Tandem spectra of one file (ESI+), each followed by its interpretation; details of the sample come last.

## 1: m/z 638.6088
283.2624	999	C18H35O2+
284.2657	113
311.2936	995	C20H39O2+
312.2970	131
638.6069	55	C40H80NO4+ (precursor)
Annotation: Tentative composition C40H80NO4+. Eluted at 12.4 min.

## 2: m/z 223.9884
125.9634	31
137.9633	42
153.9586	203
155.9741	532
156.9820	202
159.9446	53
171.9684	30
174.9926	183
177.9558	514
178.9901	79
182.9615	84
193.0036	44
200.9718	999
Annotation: Reads as inorganic or metal-containing ion. Eluted at 14.0 min.

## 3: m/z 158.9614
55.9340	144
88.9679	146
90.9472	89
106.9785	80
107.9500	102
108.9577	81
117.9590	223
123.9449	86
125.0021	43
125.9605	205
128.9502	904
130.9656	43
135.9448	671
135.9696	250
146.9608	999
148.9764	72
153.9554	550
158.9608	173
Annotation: Reads as inorganic or metal-containing ion. Eluted at 14.0 min.

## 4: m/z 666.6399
311.2933	999	C20H39O2+
312.2963	151
Annotation: Tentative composition C42H84NO4+. Eluted at 12.2 min.
Chance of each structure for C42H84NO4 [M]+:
dimethylbis[2-(octadecanoyloxy)ethyl]azanium, CCCCCCCCCCCCCCCCCC(=O)OCC[N+](C)(C)CCOC(=O)CCCCCCCCCCCCCCCCC, p=30%
not listed, p=70%

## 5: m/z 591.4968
295.2237	175	C16H32NaO3+
296.2271	27
297.2403	7	C18H33O3+
591.4941	999	C35H68NaO5+ (precursor)
Annotation: Tentative composition C35H68NaO5+. Eluted at 12.5 min.

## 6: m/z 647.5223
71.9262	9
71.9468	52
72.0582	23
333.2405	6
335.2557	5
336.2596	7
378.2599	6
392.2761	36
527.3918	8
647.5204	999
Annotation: Tentative composition C38H72NaO6+. A better scan would help confirm this. Eluted at 11.7 min.

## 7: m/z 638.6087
283.2622	999	C18H35O2+
284.2655	185
311.2934	966	C20H39O2+
312.2967	198
638.6063	52	C40H80NO4+ (precursor)
Annotation: Tentative composition C40H80NO4+. Eluted at 11.9 min.

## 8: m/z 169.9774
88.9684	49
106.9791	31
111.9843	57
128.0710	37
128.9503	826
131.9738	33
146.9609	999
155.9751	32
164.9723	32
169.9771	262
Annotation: Reads as inorganic or metal-containing ion. Eluted at 14.1 min.

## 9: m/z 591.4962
295.2234	102	C16H32NaO3+
296.2278	12
297.2393	9	C16H34NaO3+
591.4940	999	C35H68NaO5+ (precursor)
Annotation: Tentative composition C35H68NaO5+. Eluted at 12.1 min.

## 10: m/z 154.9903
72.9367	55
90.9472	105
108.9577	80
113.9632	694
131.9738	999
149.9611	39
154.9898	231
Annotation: Reads as inorganic or metal-containing ion. Eluted at 14.0 min.

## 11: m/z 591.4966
295.2236	190	C16H32NaO3+
296.2269	27
297.2404	10	C18H33O3+
591.4939	999	C35H68NaO5+ (precursor)
Annotation: Tentative composition C35H68NaO5+. Eluted at 12.5 min.

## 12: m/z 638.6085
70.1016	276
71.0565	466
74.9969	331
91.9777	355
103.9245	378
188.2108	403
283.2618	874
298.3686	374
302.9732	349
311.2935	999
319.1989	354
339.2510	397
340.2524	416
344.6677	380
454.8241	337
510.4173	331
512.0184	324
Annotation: Tentative composition C40H80NO4+. Eluted at 11.7 min.

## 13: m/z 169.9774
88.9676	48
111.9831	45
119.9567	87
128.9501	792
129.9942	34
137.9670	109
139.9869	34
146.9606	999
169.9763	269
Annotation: Reads as inorganic or metal-containing ion. Eluted at 14.0 min.

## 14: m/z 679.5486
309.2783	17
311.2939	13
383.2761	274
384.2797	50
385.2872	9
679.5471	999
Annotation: Ranked ion formulas (unconfirmed): C39H76NaO7+ 0.29. Eluted at 11.6 min.

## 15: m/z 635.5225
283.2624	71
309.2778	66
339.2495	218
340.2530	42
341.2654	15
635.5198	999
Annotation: Ranked ion formulas (unconfirmed): C37H72NaO6+ 0.14. Eluted at 11.6 min.

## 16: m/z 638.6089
283.2624	999	C18H35O2+
284.2657	147
311.2936	968	C20H39O2+
312.2970	159
638.6063	53	C40H80NO4+ (precursor)
Annotation: Tentative composition C40H80NO4+. Eluted at 12.4 min.

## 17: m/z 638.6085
283.2624	999	C18H35O2+
284.2657	160
311.2936	970	C20H39O2+
312.2970	167
638.6057	57	C40H80NO4+ (precursor)
Annotation: Tentative composition C40H80NO4+. Eluted at 12.2 min.

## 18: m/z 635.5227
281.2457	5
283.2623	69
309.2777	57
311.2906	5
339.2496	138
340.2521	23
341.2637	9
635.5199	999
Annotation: Ranked ion formulas (unconfirmed): C37H72NaO6+ 0.18. Eluted at 11.9 min.

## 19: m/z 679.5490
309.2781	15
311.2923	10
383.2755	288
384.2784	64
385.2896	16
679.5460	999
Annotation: Ranked ion formulas (unconfirmed): C39H76NaO7+ 0.27. Eluted at 11.4 min.

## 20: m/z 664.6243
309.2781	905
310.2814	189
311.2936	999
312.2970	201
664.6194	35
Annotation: Ranked ion formulas (unconfirmed): C42H82NO4+ 0.84. Under C42H82NO4+: main product ions: 311.2936 C20H39O2+, 309.2781 C20H37O2+. Eluted at 11.6 min.

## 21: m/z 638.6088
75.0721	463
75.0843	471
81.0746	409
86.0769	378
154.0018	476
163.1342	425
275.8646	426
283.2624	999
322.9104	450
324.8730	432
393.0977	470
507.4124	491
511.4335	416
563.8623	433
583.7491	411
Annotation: Tentative composition C40H80NO4+. Eluted at 11.7 min.

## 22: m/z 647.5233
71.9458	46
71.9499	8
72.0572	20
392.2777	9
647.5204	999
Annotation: Tentative composition C38H72NaO6+. A better scan would help confirm this. Eluted at 11.5 min.

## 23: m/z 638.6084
283.2622	999	C18H35O2+
284.2655	169
311.2934	981	C20H39O2+
312.2967	184
638.6057	33	C40H80NO4+ (precursor)
Annotation: Tentative composition C40H80NO4+. Eluted at 12.1 min.

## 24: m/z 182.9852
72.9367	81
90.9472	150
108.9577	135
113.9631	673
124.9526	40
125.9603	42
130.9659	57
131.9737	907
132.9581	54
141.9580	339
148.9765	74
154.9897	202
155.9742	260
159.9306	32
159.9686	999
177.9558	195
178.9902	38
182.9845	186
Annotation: Reads as inorganic or metal-containing ion. Eluted at 14.0 min.

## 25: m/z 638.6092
63.0914	40
71.0541	80
71.0887	38
77.8913	39
82.8834	38
83.8792	39
161.8332	43
184.1730	41
185.2239	43
257.1183	44
269.9507	38
283.2624	941	C18H35O2+
284.2659	521
311.2935	999	C20H39O2+
312.2970	522
324.3745	44
412.0448	45
511.3132	45
Annotation: Tentative composition C40H80NO4+. A better scan would help confirm this. Eluted at 11.5 min.

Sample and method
Instrument: LTQ Orbitrap Elite
Study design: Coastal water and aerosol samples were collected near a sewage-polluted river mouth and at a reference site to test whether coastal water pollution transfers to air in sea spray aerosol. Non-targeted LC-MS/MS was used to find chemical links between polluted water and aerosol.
Run type: pooled QC
Data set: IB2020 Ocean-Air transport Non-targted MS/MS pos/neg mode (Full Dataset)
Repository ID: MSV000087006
